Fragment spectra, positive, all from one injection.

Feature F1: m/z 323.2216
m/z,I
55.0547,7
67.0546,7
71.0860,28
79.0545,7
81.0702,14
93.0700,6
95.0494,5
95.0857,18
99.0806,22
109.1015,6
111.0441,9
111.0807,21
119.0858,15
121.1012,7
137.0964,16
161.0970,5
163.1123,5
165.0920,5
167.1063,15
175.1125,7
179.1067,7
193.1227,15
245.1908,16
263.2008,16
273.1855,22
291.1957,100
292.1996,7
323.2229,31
Ion C19H31O4+, likely [M+H]+ of C19H30O4; structure open. Confidence 0.80. It comes off at 350 s.
Peaks: 323.2229 = C19H31O4+ (precursor); 291.1957 = C18H27O3+; 273.1855 = C18H25O2+; 263.2008 = C17H27O2+; 245.1908 = C17H25O+; 193.1227 = C12H17O2+; 179.1067 = C11H15O2+; 175.1125 = C12H15O+; 167.1063 = C10H15O2+; 165.0920 = C10H13O2+; 163.1123 = C11H15O+; 161.0970 = C11H13O+; 137.0964 = C9H13O+; 121.1012 = C9H13+; 119.0858 = C9H11+; 111.0807 = C7H11O+; 111.0441 = C6H7O2+; 109.1015 = C8H13+; 99.0806 = C6H11O+; 95.0857 = C7H11+; 95.0494 = C6H7O+; 93.0700 = C7H9+; 81.0702 = C6H9+; 79.0545 = C6H7+; 71.0860 = C5H11+; 67.0546 = C5H7+; 55.0547 = C4H7+

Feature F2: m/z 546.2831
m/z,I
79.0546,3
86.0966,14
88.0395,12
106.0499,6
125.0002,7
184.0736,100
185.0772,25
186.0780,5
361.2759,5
A weak lead: LPS 20:4, C26H44NO9P, [M+H]+. Confidence 0.67. It comes off at 352 s.
Peaks: 184.0736 = C5H15NO4P+; 125.0002 = C2H6O4P+; 106.0499 = C3H8NO3+; 88.0395 = C3H6NO2+; 86.0966 = C5H12N+

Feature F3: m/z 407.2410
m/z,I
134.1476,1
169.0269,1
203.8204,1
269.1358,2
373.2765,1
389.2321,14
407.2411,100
Best ion formula, uncertain: C21H36NaO6+. It comes off at 354 s.

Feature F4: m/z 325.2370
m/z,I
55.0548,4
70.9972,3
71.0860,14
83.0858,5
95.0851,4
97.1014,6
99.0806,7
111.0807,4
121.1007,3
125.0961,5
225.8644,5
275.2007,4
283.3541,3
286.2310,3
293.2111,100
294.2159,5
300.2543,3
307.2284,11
A weak lead: FA 18:3;O2 methyl ester, C19H32O4, [M+H]+. Confidence 0.66. It comes off at 397 s.
Peaks: 307.2284 = C19H31O3+; 293.2111 = C18H29O3+; 275.2007 = C18H27O2+; 125.0961 = C8H13O+; 111.0807 = C7H11O+; 99.0806 = C6H11O+; 97.1014 = C7H13+; 95.0851 = C7H11+; 83.0858 = C6H11+; 71.0860 = C5H11+

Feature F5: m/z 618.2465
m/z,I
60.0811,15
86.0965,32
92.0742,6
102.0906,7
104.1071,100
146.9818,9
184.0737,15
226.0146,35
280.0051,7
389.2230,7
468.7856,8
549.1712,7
By mass alone: 104.1071 C5H14NO+, 86.0965 C5H12N+, 60.0811 C3H10N+. Possible markers: 104.1071 (choline). It comes off at 366 s.

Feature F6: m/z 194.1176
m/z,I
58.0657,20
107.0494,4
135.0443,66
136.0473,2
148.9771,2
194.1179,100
[M]+ of C11H16NO2; best candidate, uncertain: (4-carboxyphenyl)methyl-trimethylazanium, C[N+](C)(C)Cc1ccc(C(=O)O)cc1. Confidence 0.58. It comes off at 358 s.
Peaks: 194.1179 = C11H16NO2+ (precursor); 135.0443 = C8H7O2+; 107.0494 = C7H7O+; 58.0657 = C3H8N+
Ranked candidates for C11H16NO2 [M]+: (4-carboxyphenyl)methyl-trimethylazanium, C[N+](C)(C)Cc1ccc(C(=O)O)cc1 (0.58); (3-carboxyphenyl)methyl-trimethylazanium, C[N+](C)(C)Cc1cccc(C(=O)O)c1 (0.06); not listed (0.36)

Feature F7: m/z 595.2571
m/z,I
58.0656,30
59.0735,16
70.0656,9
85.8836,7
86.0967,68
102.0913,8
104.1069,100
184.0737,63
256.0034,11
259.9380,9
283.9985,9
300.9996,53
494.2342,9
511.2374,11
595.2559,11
By mass alone: 104.1069 C5H14NO+, 102.0913 C5H12NO+, 86.0967 C5H12N+, 70.0656 C4H8N+, 58.0656 C3H8N+. Possible markers: 104.1069 (choline). It comes off at 367 s.

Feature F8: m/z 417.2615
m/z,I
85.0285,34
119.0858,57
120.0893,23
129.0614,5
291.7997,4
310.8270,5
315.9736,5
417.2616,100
Ion C23H38NaO5+, likely [M+Na]+ of C23H38O5; structure open. This scan alone may not settle the call. Confidence 0.75. It comes off at 348 s.
Peaks: 417.2616 = C23H38NaO5+ (precursor); 119.0858 = C9H11+; 85.0285 = C4H5O2+
Ranked candidates for C23H38O5 [M+Na]+: Gemeprost, CCCCC(C)(C)C(O)C=CC1C(O)CC(=O)C1CCCCC=CC(=O)OC (0.17); not listed (0.83)

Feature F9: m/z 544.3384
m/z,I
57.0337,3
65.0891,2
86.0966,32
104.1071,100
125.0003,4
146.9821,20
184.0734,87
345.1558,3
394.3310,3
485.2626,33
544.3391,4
A weak lead: LPC 20:4, C28H50NO7P, [M+H]+. Confidence 0.60. It comes off at 380 s.
Peaks: 544.3391 = C28H51NO7P+ (precursor); 184.0734 = C5H15NO4P+; 104.1071 = C5H14NO+; 86.0966 = C5H12N+

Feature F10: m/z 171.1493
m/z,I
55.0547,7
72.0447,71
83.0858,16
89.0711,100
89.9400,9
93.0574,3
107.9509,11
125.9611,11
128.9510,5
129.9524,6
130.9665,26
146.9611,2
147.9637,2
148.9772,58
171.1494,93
[M+H]+ of C9H18N2O; a weak lead is 3-Cyclohexyl-1,1-dimethylurea, CN(C)C(=O)NC1CCCCC1 or something close to it. Confidence 0.64. It comes off at 376 s.
Peaks: 171.1494 = C9H19N2O+ (precursor); 89.0711 = C3H9N2O+; 83.0858 = C6H11+; 72.0447 = C3H6NO+; 55.0547 = C4H7+
Ranked candidates for C9H18N2O [M+H]+: 3-Cyclohexyl-1,1-dimethylurea, CN(C)C(=O)NC1CCCCC1 (0.35); not listed (0.65)

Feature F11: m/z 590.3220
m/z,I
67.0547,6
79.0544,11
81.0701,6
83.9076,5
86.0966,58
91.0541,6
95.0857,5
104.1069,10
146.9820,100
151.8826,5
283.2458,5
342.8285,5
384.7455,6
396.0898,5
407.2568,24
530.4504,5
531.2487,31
A weak lead: LPC 22:6, C30H50NO7P, [M+Na]+. Confidence 0.59. It comes off at 352 s.
Peaks: 531.2487 = C27H41NaO7P+; 146.9820 = C2H5NaO4P+; 104.1069 = C5H14NO+; 95.0857 = C7H11+; 91.0541 = C7H7+; 86.0966 = C5H12N+; 81.0701 = C6H9+; 79.0544 = C6H7+; 67.0547 = C5H7+

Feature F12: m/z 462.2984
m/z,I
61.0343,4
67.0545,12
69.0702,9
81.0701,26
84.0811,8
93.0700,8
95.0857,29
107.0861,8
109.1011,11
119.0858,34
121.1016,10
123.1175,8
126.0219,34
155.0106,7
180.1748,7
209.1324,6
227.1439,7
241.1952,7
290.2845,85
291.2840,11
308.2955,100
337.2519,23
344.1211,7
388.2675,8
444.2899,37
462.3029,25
Best ion formula, uncertain: C23H45NO6P+. Confidence 0.69. It comes off at 361 s.
Peaks: 462.3029 = C23H45NO6P+ (precursor); 337.2519 = C17H38O4P+; 308.2955 = C20H38NO+; 290.2845 = C20H36N+; 241.1952 = C18H25+; 227.1439 = C16H19O+; 209.1324 = C16H17+; 180.1748 = C12H22N+; 155.0106 = C3H8O5P+; 123.1175 = C9H15+; 121.1016 = C9H13+; 119.0858 = C9H11+; 109.1011 = C8H13+; 107.0861 = C8H11+; 95.0857 = C7H11+; 93.0700 = C7H9+; 84.0811 = C5H10N+; 81.0701 = C6H9+; 69.0702 = C5H9+; 67.0545 = C5H7+

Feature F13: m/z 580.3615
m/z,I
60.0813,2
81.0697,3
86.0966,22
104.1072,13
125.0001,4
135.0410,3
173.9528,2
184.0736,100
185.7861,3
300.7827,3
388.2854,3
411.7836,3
Ion C28H55NO9P+, likely [M+H]+ of C28H54NO9P; structure open. Likely class: Glycerophospholipids. Confidence 0.92. It comes off at 377 s.
Peaks: 184.0736 = C5H15NO4P+; 125.0001 = C2H6O4P+; 104.1072 = C5H14NO+; 86.0966 = C5H12N+

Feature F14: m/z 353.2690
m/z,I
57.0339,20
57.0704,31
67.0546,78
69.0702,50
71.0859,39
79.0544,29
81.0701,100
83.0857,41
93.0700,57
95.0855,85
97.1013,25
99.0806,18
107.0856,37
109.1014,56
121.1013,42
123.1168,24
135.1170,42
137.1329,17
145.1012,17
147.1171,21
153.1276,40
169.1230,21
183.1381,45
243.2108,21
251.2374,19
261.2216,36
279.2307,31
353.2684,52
A weak lead: MG 18:3, C21H36O4, [M+H]+. Confidence 0.55. It comes off at 397 s.
Peaks: 353.2684 = C21H37O4+ (precursor); 261.2216 = C18H29O+; 251.2374 = C17H31O+; 243.2108 = C18H27+; 183.1381 = C11H19O2+; 169.1230 = C10H17O2+; 153.1276 = C10H17O+; 147.1171 = C11H15+; 145.1012 = C11H13+; 137.1329 = C10H17+; 135.1170 = C10H15+; 123.1168 = C9H15+; 121.1013 = C9H13+; 109.1014 = C8H13+; 107.0856 = C8H11+; 99.0806 = C6H11O+; 97.1013 = C7H13+; 95.0855 = C7H11+; 93.0700 = C7H9+; 83.0857 = C6H11+; 81.0701 = C6H9+; 79.0544 = C6H7+; 71.0859 = C5H11+; 69.0702 = C5H9+; 67.0546 = C5H7+; 57.0704 = C4H9+; 57.0339 = C3H5O+

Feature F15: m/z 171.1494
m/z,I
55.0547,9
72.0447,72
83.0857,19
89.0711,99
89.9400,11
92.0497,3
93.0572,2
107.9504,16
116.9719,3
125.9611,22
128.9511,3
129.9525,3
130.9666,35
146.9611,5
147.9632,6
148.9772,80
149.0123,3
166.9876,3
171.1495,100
[M+H]+ of C9H18N2O; a weak lead is 3-Cyclohexyl-1,1-dimethylurea, CN(C)C(=O)NC1CCCCC1 or something close to it. Confidence 0.65. It comes off at 345 s.
Peaks: 171.1495 = C9H19N2O+ (precursor); 89.0711 = C3H9N2O+; 83.0857 = C6H11+; 72.0447 = C3H6NO+; 55.0547 = C4H7+
Ranked candidates for C9H18N2O [M+H]+: 3-Cyclohexyl-1,1-dimethylurea, CN(C)C(=O)NC1CCCCC1 (0.35); not listed (0.65)

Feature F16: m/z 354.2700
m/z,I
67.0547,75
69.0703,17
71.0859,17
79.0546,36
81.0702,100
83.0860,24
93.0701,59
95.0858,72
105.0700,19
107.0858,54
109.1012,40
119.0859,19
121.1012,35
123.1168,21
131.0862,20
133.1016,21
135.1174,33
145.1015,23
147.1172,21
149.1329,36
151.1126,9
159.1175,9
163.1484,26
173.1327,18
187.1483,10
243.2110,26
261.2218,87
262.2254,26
By mass alone: 151.1126 C10H15O+, 149.1329 C11H17+, 147.1172 C11H15+, 145.1015 C11H13+, 135.1174 C10H15+, 133.1016 C10H13+, 131.0862 C10H11+, 123.1168 C9H15+, 121.1012 C9H13+, 119.0859 C9H11+, 109.1012 C8H13+, 107.0858 C8H11+, 105.0700 C8H9+, 95.0858 C7H11+, 93.0701 C7H9+, 83.0860 C6H11+, 81.0702 C6H9+, 79.0546 C6H7+, 71.0859 C5H11+, 69.0703 C5H9+, 67.0547 C5H7+. It comes off at 356 s.

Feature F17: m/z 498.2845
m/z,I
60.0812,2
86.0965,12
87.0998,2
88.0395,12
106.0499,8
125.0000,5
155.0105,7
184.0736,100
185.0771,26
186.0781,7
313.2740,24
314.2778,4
A weak lead: LPS 16:0, C22H44NO9P, [M+H]+. Confidence 0.56. It comes off at 361 s.
Peaks: 313.2740 = C19H37O3+; 184.0736 = C5H15NO4P+; 155.0105 = C3H8O5P+; 125.0000 = C2H6O4P+; 106.0499 = C3H8NO3+; 88.0395 = C3H6NO2+; 86.0965 = C5H12N+

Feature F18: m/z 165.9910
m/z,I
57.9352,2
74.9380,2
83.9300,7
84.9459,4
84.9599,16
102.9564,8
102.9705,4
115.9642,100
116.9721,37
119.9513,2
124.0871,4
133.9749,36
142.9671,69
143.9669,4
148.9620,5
Reads as inorganic or metal-containing ion. Confidence 0.80. It comes off at 374 s.

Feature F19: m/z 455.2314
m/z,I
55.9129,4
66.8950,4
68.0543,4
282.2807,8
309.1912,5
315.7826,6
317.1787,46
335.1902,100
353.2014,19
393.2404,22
Tentative formulas, best first: C20H41O7P2+ (score 0.29, explains 71%). It comes off at 343 s.

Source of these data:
Organism or sample type: Mus musculus
Mass spectrometer: Q Exactive
Method: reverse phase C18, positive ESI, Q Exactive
Material: esophagus
Extract: methanol-water (1:1)
Dataset: ABX 3D Mouse Plates 1-16
Tags: 3DMouse
Repository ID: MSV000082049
